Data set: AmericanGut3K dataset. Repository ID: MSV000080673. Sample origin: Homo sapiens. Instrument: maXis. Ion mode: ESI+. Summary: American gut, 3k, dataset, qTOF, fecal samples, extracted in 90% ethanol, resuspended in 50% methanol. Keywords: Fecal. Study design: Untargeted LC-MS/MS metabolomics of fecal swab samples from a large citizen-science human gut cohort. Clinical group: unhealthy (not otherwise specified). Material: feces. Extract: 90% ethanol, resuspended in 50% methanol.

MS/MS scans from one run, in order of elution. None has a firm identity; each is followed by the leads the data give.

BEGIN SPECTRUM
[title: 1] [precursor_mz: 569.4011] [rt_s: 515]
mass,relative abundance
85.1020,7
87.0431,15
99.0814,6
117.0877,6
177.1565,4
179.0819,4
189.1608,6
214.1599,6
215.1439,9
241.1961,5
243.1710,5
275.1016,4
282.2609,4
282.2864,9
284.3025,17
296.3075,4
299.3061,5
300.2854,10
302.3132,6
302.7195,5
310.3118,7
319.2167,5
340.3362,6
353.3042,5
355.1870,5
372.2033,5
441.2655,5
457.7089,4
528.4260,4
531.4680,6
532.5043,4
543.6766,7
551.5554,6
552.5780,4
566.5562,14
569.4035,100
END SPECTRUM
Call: Best ion formula, uncertain: C30H58NaO8+. This scan alone may not settle the call.

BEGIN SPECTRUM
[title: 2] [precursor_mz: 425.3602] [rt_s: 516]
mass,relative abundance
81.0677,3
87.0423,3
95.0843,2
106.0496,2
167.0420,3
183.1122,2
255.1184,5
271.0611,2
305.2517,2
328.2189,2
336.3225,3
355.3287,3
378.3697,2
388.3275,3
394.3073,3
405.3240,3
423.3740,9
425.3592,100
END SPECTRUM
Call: Best ion formula, uncertain: C26H49O4+. This scan alone may not settle the call.

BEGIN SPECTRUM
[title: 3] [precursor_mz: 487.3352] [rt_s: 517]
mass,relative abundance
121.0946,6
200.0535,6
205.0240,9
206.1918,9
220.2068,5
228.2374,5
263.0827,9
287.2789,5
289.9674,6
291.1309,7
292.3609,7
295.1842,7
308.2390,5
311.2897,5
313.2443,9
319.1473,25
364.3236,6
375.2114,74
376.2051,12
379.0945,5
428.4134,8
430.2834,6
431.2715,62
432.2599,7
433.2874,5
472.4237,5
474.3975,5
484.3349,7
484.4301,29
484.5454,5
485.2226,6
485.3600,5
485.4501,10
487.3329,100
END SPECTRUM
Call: Ion formula C30H48O3P+; adduct and structure open. This scan alone may not settle the call.

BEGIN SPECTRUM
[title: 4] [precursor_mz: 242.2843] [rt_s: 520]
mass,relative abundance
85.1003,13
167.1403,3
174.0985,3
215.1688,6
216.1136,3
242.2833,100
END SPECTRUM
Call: Ion formula C16H36N+; adduct and structure open.

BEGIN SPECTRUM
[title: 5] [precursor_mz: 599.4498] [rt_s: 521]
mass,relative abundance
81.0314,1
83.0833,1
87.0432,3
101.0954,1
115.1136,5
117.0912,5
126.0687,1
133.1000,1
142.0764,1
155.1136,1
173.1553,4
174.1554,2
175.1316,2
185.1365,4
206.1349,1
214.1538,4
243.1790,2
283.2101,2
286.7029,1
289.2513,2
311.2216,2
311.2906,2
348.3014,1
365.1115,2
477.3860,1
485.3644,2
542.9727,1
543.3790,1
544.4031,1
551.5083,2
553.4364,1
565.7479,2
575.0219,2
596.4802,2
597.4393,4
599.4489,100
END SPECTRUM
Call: Best ion formula, uncertain: C32H64NaO8+. This scan alone may not settle the call.

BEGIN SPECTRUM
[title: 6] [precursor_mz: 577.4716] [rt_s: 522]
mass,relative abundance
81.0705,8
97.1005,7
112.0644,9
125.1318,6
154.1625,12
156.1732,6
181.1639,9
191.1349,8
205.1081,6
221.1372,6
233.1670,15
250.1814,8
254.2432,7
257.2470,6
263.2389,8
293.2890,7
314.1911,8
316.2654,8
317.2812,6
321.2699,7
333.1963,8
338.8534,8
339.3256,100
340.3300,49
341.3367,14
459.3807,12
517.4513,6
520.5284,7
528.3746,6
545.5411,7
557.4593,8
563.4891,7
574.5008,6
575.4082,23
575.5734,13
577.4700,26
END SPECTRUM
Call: Best ion formula, uncertain: C38H61N2O2+. This scan alone may not settle the call.

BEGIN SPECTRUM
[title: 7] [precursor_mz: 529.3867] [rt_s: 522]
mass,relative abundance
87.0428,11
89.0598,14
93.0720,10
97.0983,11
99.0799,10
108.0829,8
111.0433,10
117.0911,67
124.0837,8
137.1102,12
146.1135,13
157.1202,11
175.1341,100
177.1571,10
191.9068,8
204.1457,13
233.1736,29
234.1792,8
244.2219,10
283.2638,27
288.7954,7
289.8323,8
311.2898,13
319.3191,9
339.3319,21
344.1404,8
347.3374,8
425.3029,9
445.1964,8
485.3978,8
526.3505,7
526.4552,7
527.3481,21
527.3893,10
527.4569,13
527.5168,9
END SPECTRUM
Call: Best ion formula, uncertain: C33H53O5+. This scan alone may not settle the call.

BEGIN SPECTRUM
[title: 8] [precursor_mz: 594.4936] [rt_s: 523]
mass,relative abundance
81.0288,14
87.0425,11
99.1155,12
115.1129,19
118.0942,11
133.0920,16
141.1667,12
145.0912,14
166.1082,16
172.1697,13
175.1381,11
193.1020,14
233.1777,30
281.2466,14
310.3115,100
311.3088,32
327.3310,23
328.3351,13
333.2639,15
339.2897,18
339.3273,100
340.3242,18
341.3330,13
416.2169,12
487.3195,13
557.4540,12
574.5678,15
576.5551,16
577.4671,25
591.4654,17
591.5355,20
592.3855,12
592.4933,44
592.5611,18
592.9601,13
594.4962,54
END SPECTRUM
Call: Best ion formula, uncertain: C32H68NO8+. This scan alone may not settle the call.

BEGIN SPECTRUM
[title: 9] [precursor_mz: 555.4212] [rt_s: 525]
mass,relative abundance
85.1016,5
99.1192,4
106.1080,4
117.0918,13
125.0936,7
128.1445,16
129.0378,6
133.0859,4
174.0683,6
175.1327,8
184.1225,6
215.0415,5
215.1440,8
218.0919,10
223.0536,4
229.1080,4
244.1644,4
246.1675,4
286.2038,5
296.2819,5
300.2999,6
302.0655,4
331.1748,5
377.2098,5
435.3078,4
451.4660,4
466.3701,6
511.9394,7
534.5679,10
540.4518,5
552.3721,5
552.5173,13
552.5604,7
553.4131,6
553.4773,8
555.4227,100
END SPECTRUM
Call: Best ion formula, uncertain: C30H60NaO7+. This scan alone may not settle the call.

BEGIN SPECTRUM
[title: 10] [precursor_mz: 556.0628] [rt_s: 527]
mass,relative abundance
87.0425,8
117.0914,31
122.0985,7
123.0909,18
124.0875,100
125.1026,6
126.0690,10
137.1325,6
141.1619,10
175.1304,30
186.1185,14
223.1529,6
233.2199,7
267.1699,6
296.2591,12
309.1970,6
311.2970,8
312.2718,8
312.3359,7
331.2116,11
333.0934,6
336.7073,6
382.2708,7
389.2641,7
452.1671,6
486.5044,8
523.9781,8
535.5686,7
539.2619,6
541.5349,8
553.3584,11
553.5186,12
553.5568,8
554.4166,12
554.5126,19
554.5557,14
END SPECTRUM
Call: Low-mass fragments fit 137.1325 C10H17+, 123.0909 C7H11N2+, 117.0914 C6H13O2+. No confident formula. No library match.

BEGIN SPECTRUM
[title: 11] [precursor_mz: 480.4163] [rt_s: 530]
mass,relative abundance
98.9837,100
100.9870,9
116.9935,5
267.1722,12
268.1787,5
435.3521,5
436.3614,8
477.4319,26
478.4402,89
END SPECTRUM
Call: Best ion formula, uncertain: C26H59NO4P+. This scan alone may not settle the call.

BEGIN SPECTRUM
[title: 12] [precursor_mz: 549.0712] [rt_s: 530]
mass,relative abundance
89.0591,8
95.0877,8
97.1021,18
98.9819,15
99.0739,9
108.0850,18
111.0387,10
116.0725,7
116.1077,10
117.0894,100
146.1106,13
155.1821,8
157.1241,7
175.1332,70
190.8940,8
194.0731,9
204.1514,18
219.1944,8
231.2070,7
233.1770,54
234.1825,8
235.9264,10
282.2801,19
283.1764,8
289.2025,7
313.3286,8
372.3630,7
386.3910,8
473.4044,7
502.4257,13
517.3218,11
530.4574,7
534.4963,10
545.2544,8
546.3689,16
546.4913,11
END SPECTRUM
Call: Low-mass fragments fit 116.1077 C6H14NO+, 89.0591 C4H9O2+. No confident formula. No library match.

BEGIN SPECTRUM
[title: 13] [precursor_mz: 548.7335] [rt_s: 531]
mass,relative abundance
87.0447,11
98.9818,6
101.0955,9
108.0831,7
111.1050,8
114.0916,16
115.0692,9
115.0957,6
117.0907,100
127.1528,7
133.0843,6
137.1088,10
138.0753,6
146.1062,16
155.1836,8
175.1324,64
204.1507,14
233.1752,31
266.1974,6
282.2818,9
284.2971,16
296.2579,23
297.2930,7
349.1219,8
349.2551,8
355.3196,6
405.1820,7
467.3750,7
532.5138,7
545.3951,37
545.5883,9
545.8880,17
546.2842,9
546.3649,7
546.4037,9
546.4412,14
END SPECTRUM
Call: Low-mass fragments fit 114.0916 C6H12NO+, 87.0447 C4H7O2+. No confident formula. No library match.

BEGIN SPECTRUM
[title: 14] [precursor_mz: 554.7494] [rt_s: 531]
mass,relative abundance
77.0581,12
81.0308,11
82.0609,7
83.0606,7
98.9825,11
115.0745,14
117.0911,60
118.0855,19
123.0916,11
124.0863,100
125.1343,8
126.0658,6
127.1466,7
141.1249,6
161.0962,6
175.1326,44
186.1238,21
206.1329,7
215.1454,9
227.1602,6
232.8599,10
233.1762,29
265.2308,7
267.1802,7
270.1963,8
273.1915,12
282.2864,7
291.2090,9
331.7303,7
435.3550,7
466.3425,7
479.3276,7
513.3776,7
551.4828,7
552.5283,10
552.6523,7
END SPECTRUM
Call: Low-mass fragments fit 124.0863 C6H10N3+, 123.0916 C7H11N2+, 118.0855 C5H12NO2+, 117.0911 C6H13O2+, 83.0606 C4H7N2+. No confident formula. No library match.

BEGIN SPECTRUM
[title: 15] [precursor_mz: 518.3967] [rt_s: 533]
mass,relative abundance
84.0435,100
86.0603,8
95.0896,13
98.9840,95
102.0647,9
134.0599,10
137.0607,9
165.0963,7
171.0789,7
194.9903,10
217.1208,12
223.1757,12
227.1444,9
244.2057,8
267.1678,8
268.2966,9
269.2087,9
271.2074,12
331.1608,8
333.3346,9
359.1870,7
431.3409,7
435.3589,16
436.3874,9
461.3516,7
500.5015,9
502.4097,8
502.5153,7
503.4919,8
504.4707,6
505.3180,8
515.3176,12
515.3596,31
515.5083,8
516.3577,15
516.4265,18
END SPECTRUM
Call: Best ion formula, uncertain: C33H53NNaO2+. Another ion of the same compound would help confirm this. Estimated probability 0.86.
Peak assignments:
  84.0435: C4H6NO+
  86.0603: C4H8NO+
  134.0599: C8H8NO+
  244.2057: C17H26N+
